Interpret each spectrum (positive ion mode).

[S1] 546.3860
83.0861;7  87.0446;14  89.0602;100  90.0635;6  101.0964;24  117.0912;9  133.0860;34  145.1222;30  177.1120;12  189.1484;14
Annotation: Small ions: 117.0912 C6H13O2+, 101.0964 C6H13O+, 89.0602 C4H9O2+, 87.0446 C4H7O2+, 83.0861 C6H11+. Often a marker: 89.0602 (polyethylene glycol unit); isomers are possible. RT 217 s.

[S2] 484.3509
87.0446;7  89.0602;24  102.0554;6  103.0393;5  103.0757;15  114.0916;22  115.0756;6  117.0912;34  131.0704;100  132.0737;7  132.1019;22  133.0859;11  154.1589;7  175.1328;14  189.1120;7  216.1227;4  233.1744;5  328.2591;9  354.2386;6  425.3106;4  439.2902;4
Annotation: Small ions: 154.1589 C10H20N+, 117.0912 C6H13O2+, 115.0756 C6H11O2+, 114.0916 C6H12NO+, 103.0757 C5H11O2+, 102.0554 C4H8NO2+, 89.0602 C4H9O2+, 87.0446 C4H7O2+. Often a marker: 89.0602 (polyethylene glycol unit); isomers are possible. RT 218 s.

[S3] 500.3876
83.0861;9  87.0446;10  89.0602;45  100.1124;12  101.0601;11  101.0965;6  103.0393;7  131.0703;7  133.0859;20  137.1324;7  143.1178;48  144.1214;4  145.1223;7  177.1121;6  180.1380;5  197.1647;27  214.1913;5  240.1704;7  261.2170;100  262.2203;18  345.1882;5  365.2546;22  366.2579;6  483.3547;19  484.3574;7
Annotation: Small ions: 137.1324 C10H17+, 103.0393 C4H7O3+, 101.0965 C6H13O+, 101.0601 C5H9O2+, 100.1124 C6H14N+, 89.0602 C4H9O2+, 87.0446 C4H7O2+, 83.0861 C6H11+. Often a marker: 89.0602 (polyethylene glycol unit); isomers are possible. RT 218 s.

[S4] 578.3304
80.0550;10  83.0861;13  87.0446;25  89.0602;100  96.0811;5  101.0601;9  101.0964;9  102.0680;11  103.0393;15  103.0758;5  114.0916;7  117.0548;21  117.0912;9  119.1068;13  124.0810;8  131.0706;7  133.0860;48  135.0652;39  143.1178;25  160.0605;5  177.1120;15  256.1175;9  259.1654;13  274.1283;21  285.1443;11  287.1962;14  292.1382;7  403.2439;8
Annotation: Small ions: 119.1068 C6H15O2+, 117.0912 C6H13O2+, 117.0548 C5H9O3+, 114.0916 C6H12NO+, 103.0758 C5H11O2+, 103.0393 C4H7O3+, 101.0964 C6H13O+, 101.0601 C5H9O2+, 89.0602 C4H9O2+, 87.0446 C4H7O2+, 83.0861 C6H11+. Often a marker: 89.0602 (polyethylene glycol unit); isomers are possible. RT 218 s.

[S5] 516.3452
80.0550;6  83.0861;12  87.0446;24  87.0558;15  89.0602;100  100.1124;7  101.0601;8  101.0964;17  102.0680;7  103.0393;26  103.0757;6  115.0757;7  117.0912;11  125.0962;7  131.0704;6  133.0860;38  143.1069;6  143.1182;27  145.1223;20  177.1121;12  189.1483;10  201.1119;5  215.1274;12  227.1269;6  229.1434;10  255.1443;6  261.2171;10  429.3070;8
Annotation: Small ions: 143.1182 C7H15N2O+, 143.1069 C8H15O2+, 125.0962 C8H13O+, 117.0912 C6H13O2+, 115.0757 C6H11O2+, 103.0757 C5H11O2+, 103.0393 C4H7O3+, 101.0964 C6H13O+, 101.0601 C5H9O2+, 100.1124 C6H14N+, 89.0602 C4H9O2+, 87.0558 C3H7N2O+, 87.0446 C4H7O2+, 83.0861 C6H11+. Often a marker: 89.0602 (polyethylene glycol unit); isomers are possible. RT 219 s.

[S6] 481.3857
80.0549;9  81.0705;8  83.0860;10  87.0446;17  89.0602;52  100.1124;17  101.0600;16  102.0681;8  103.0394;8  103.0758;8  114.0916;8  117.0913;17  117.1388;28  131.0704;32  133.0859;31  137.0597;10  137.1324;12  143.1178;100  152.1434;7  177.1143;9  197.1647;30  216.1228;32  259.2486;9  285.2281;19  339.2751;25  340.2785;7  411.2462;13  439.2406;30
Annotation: Small ions: 152.1434 C10H18N+, 137.1324 C10H17+, 117.1388 C6H17N2+, 117.0913 C6H13O2+, 114.0916 C6H12NO+, 103.0758 C5H11O2+, 103.0394 C4H7O3+, 101.0600 C5H9O2+, 100.1124 C6H14N+, 89.0602 C4H9O2+, 87.0446 C4H7O2+, 83.0860 C6H11+, 81.0705 C6H9+. Often a marker: 89.0602 (polyethylene glycol unit); isomers are possible. RT 219 s.

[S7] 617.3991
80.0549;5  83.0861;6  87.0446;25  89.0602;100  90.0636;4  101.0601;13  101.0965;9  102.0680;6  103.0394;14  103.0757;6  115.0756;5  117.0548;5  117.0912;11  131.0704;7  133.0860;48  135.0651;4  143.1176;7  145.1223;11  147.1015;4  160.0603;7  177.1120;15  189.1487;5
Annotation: Small ions: 117.0912 C6H13O2+, 115.0756 C6H11O2+, 103.0757 C5H11O2+, 103.0394 C4H7O3+, 101.0965 C6H13O+, 101.0601 C5H9O2+, 89.0602 C4H9O2+, 87.0446 C4H7O2+, 83.0861 C6H11+. Often a marker: 89.0602 (polyethylene glycol unit); isomers are possible. Formula candidates: C31H57N2O10+ 0.08. RT 219 s.

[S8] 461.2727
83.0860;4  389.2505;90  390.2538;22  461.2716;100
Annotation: Ion C21H42NaO9+, likely [M+Na]+ of C21H42O9; structure open. Confidence 0.77. RT 219 s.
Chance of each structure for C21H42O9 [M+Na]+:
  CC(O)COC(C)COC(C)COC(C)COC(C)COC(C)COCCC(=O)O (0.24)
  CC(O)COC(C)COC(C)COC(C)COC(C)COC(C)COC(C)C(=O)O (in silico) (0.11)
  something else (0.65)
Peak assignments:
  461.2716: C21H42NaO9+ (precursor)
  389.2505: C18H38NaO7+ (loss of C3H4O2)
  83.0860: C6H11+

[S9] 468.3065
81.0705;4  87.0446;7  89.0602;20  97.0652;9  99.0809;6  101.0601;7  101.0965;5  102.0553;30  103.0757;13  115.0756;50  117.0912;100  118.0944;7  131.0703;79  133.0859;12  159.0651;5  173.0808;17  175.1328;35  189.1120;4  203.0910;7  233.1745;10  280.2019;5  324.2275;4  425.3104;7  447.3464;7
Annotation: Formula candidates: C24H42N3O6+ 0.57; C22H47NO7P+ 0.09. The first would be C24H41N3O6 as [M+H]+. Under C24H42N3O6+: fragments: 324.2275 C17H30N3O3+, 280.2019 C15H26N3O2+, 233.1745 C12H25O4+, 189.1120 C9H17O4+, 175.1328 C9H19O3+, 173.0808 C8H13O4+, 159.0651 C7H11O4+, 117.0912 C6H13O2+, 115.0756 C6H11O2+, 103.0757 C5H11O2+, 102.0553 C4H8NO2+, 101.0965 C6H13O+, 101.0601 C5H9O2+, 99.0809 C6H11O+, 97.0652 C6H9O+, 87.0446 C4H7O2+, 81.0705 C6H9+. RT 221 s.

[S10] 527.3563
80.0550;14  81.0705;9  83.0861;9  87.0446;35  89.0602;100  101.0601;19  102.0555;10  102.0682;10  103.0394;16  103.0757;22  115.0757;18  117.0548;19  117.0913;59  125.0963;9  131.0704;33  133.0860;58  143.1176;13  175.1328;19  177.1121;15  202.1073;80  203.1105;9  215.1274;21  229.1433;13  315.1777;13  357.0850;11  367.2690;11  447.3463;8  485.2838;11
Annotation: Small ions: 125.0963 C8H13O+, 117.0913 C6H13O2+, 117.0548 C5H9O3+, 115.0757 C6H11O2+, 103.0757 C5H11O2+, 103.0394 C4H7O3+, 102.0555 C4H8NO2+, 101.0601 C5H9O2+, 89.0602 C4H9O2+, 87.0446 C4H7O2+, 83.0861 C6H11+, 81.0705 C6H9+. Often a marker: 89.0602 (polyethylene glycol unit); isomers are possible. RT 222 s.

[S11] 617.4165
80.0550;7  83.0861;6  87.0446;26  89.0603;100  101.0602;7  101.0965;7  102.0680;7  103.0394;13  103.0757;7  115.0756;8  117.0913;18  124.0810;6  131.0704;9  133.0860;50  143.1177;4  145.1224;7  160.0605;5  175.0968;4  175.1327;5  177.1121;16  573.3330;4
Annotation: Small ions: 117.0913 C6H13O2+, 115.0756 C6H11O2+, 103.0757 C5H11O2+, 103.0394 C4H7O3+, 101.0965 C6H13O+, 101.0602 C5H9O2+, 89.0603 C4H9O2+, 87.0446 C4H7O2+, 83.0861 C6H11+. Often a marker: 89.0603 (polyethylene glycol unit); isomers are possible. Formula candidates: C35H57N2O7+ 0.50. RT 223 s.

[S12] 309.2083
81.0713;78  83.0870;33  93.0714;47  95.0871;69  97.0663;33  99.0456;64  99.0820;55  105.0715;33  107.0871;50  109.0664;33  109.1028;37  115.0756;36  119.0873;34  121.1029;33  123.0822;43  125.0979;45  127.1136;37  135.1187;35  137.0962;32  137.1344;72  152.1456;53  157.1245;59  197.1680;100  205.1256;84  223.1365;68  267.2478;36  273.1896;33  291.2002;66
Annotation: Small ions: 115.0756 C6H11O2+. RT 223 s.

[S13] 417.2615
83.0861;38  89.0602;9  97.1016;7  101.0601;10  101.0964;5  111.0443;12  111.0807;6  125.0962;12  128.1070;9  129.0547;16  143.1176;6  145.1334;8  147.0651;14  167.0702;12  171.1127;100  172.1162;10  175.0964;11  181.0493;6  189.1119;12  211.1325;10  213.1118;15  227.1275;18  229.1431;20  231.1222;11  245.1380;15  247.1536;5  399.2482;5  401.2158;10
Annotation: Ion C23H38NaO5+, likely [M+Na]+ of C23H38O5; structure open. This ion alone may not settle the call. Confidence 0.79. RT 224 s.
Peak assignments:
  247.1536: C12H23O5+
  245.1380: C12H21O5+
  231.1222: C11H19O5+
  229.1431: C12H21O4+
  227.1275: C12H19O4+
  213.1118: C11H17O4+
  211.1325: C12H19O3+
  189.1119: C9H17O4+
  181.0493: C9H9O4+
  175.0964: C8H15O4+
  167.0702: C9H11O3+
  147.0651: C6H11O4+
  129.0547: C6H9O3+
  125.0962: C8H13O+
  111.0807: C7H11O+
  111.0443: C6H7O2+
  101.0964: C6H13O+
  101.0601: C5H9O2+
  97.1016: C7H13+
  83.0861: C6H11+

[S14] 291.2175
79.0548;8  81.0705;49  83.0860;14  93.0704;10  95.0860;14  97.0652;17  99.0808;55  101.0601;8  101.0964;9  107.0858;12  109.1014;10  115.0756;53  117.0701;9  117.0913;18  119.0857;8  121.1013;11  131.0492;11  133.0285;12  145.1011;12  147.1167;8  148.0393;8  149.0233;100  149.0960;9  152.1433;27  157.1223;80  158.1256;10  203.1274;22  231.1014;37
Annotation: Ion C15H31O5+, likely [M+H]+ of C15H30O5; structure open. This scan alone may not settle the call. Confidence 0.71. RT 224 s.
Peak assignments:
  203.1274: C10H19O4+ (loss of C5H12O)
  157.1223: C9H17O2+
  149.0960: C10H13O+
  147.1167: C11H15+
  145.1011: C11H13+
  121.1013: C9H13+
  119.0857: C9H11+
  117.0913: C6H13O2+
  117.0701: C9H9+
  115.0756: C6H11O2+
  109.1014: C8H13+
  107.0858: C8H11+
  101.0964: C6H13O+
  101.0601: C5H9O2+
  99.0808: C6H11O+
  97.0652: C6H9O+
  95.0860: C7H11+
  93.0704: C7H9+
  83.0860: C6H11+
  81.0705: C6H9+
  79.0548: C6H7+

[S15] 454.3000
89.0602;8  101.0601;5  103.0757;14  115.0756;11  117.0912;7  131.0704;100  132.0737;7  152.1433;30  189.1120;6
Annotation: Best ion formula, uncertain: C21H44NO9+. Confidence 0.54. RT 225 s.
Peak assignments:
  189.1120: C9H17O4+
  152.1433: C10H18N+
  117.0912: C6H13O2+
  115.0756: C6H11O2+
  103.0757: C5H11O2+
  101.0601: C5H9O2+
  89.0602: C4H9O2+

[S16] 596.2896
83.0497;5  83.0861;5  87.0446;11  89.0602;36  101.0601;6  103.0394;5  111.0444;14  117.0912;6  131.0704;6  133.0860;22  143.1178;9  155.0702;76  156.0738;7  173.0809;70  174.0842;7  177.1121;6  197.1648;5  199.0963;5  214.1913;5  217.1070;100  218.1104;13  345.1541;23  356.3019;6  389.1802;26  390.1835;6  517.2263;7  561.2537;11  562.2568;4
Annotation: Ion C26H46NO14+, likely [M+NH4]+ of C26H42O14; structure open. Confidence 0.88. RT 226 s.
Chance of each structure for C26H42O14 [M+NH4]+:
  O=C(O)CCCCC(=O)OCCOCCOC(=O)CCCCC(=O)OCCOCCOC(=O)CCCCC(=O)O (in silico) (0.19)
  something else (0.81)
Peak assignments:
  561.2537: C26H41O13+ (loss of H2O + NH3)
  389.1802: C18H29O9+
  345.1541: C16H25O8+
  217.1070: C10H17O5+
  199.0963: C10H15O4+
  173.0809: C8H13O4+
  155.0702: C8H11O3+
  117.0912: C6H13O2+
  111.0444: C6H7O2+
  103.0394: C4H7O3+
  101.0601: C5H9O2+
  89.0602: C4H9O2+
  87.0446: C4H7O2+
  83.0861: C6H11+
  83.0497: C5H7O+

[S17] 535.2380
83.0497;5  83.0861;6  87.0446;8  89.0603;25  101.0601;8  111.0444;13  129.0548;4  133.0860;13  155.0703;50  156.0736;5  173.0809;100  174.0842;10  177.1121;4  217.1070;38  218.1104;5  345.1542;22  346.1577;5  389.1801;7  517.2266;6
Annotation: Ion C24H39O13+, likely [M+H]+ of C24H38O13; structure open. Likely class: Carboxylic acids and derivatives. Confidence 0.90. RT 226 s.
Chance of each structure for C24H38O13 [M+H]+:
  O=C(O)CCCCC(=O)OCCOCCOC(=O)CCCCC(=O)OCCOC(=O)CCCCC(=O)O (in silico) (0.10)
  something else (0.90)
Peak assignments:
  389.1801: C18H29O9+
  345.1542: C16H25O8+
  217.1070: C10H17O5+
  173.0809: C8H13O4+
  155.0703: C8H11O3+
  129.0548: C6H9O3+
  111.0444: C6H7O2+
  101.0601: C5H9O2+
  89.0603: C4H9O2+
  87.0446: C4H7O2+
  83.0861: C6H11+
  83.0497: C5H7O+

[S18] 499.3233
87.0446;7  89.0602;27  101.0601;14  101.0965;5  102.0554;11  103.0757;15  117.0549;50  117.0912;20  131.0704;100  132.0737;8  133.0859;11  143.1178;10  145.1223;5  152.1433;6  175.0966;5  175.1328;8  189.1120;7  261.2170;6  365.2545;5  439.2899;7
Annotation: Small ions: 152.1433 C10H18N+, 117.0912 C6H13O2+, 117.0549 C5H9O3+, 103.0757 C5H11O2+, 102.0554 C4H8NO2+, 101.0601 C5H9O2+, 89.0602 C4H9O2+, 87.0446 C4H7O2+. Often a marker: 89.0602 (polyethylene glycol unit); isomers are possible. RT 226 s.

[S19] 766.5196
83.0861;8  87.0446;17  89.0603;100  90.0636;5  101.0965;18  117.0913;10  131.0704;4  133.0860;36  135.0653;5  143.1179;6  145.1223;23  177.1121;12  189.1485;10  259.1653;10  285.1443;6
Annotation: Small ions: 117.0913 C6H13O2+, 101.0965 C6H13O+, 89.0603 C4H9O2+, 87.0446 C4H7O2+, 83.0861 C6H11+. Often a marker: 89.0603 (polyethylene glycol unit); isomers are possible. RT 227 s.

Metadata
Listed for the study as a whole: Homo sapiens, environmental samples
MS platform: Orbitrap (Q-Exactive)
Study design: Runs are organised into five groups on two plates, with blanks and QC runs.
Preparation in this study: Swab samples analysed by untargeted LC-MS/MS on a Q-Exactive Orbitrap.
Material: swab
